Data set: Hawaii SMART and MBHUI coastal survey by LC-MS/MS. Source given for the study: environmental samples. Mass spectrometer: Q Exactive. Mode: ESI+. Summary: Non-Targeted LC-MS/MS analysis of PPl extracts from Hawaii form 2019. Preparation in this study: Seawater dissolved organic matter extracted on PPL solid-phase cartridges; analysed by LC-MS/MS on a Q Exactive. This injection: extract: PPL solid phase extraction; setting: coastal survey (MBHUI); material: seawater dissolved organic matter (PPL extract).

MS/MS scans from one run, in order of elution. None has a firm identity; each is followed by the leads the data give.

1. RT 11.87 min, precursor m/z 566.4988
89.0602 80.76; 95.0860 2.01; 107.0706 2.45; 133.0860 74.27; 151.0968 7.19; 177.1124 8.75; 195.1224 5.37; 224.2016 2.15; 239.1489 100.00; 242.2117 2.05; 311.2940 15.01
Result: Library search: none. Formula: undetermined. Low-mass fragments fit 151.0968 C6H15O4+, 133.0860 C6H13O3+, 89.0602 C4H9O2+. Often a marker: 133.0860 (polyethylene glycol unit), 89.0602 (polyethylene glycol unit); isomers are possible.

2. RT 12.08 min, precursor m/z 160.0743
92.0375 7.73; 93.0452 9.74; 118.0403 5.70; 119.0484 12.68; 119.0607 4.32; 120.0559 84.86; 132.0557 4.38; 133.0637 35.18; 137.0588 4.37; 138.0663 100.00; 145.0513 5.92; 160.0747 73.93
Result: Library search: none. Formula: undetermined. Precursor loses HCN to 133.0637. Low-mass fragments fit 145.0513 C7H5N4+, 120.0559 C6H6N3+, 118.0403 C6H4N3+, 93.0452 C5H5N2+.

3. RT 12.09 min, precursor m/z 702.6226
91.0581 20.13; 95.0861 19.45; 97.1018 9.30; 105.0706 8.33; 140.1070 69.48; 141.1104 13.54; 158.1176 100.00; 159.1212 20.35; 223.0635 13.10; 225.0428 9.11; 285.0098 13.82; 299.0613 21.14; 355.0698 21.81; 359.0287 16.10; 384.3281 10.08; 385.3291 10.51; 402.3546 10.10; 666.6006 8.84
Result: Ion C44H81N2O4+, likely [M+H]+ of C44H80N2O4; structure open. The selected precursor is its M+1 isotope peak.

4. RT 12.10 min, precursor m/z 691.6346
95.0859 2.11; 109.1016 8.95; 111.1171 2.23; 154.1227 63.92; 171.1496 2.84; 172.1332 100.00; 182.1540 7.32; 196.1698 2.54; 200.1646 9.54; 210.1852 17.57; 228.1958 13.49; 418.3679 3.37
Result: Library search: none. Candidate ion formulas, none certain: C43H83N2O4+ 0.59. Under C43H83N2O4+: fragment formulas: 228.1958 C13H26NO2+, 210.1852 C13H24NO+, 200.1646 C11H22NO2+, 182.1540 C11H20NO+, 172.1332 C9H18NO2+, 154.1227 C9H16NO+, 109.1016 C8H13+.

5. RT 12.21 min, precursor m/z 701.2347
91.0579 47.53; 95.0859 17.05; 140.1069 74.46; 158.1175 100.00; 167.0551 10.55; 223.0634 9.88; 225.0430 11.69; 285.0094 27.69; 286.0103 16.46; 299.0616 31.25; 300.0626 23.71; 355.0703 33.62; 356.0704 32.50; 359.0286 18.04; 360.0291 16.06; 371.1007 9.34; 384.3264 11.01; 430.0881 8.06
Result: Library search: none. Formula: undetermined. Low-mass fragments fit 95.0859 C7H11+.

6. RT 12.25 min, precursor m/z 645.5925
82.0658 100.00 C5H8N+; 83.0498 15.42 C5H7O+; 100.0762 43.92 C5H10NO+; 364.3213 8.13 C23H42NO2+
Result: Ion formula probably C41H77N2O3+.
Structure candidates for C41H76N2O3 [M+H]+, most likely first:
- CCCCCCCCC=CCCCCCCCC(=O)NC(CCC(C)=O)NC(=O)CCCCCCCC=CCCCCCCCC (in silico) 0.14
- not listed 0.86

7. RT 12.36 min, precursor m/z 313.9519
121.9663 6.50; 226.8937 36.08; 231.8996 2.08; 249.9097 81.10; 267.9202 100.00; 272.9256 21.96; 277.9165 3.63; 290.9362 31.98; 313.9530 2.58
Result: Likely inorganic or metal-containing ion.

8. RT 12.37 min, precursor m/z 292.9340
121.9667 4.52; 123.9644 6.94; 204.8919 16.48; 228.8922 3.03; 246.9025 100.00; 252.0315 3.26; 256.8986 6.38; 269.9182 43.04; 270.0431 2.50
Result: Likely inorganic or metal-containing ion.

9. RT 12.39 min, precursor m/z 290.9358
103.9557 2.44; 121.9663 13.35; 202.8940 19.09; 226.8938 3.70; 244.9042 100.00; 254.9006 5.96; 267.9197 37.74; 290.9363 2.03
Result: Likely inorganic or metal-containing ion.

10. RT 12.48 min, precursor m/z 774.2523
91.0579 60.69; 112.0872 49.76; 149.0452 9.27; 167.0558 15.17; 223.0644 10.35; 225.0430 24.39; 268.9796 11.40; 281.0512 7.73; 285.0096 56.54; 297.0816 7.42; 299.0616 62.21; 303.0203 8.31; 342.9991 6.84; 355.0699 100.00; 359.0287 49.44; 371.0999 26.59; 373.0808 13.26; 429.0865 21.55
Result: Likely siloxane background ion.

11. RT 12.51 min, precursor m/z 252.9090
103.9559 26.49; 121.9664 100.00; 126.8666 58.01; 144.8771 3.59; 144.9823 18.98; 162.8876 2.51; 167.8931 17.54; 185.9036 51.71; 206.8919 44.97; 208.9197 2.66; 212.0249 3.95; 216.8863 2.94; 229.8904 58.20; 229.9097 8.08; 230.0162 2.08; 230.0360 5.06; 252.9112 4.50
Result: Likely inorganic or metal-containing ion.

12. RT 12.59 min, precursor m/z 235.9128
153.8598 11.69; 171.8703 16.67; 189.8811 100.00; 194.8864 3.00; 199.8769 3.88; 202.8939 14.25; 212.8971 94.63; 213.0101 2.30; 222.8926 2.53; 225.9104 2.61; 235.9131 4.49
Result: Likely inorganic or metal-containing ion.

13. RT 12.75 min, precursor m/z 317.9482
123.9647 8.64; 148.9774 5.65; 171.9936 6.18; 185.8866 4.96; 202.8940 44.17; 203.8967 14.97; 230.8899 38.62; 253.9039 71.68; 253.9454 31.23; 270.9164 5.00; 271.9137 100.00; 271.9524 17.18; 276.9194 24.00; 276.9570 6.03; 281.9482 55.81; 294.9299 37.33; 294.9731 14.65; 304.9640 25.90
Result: Likely inorganic or metal-containing ion.

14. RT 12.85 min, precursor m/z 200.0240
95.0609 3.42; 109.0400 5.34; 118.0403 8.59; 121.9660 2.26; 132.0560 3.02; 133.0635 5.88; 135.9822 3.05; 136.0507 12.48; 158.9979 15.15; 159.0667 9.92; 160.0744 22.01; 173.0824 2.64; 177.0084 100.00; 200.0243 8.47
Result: Likely iron adduct ion: FeC6H12N2O2+.

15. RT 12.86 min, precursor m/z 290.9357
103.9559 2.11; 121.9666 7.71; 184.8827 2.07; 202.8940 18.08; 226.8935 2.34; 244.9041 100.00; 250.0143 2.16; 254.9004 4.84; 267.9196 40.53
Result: Likely inorganic or metal-containing ion.
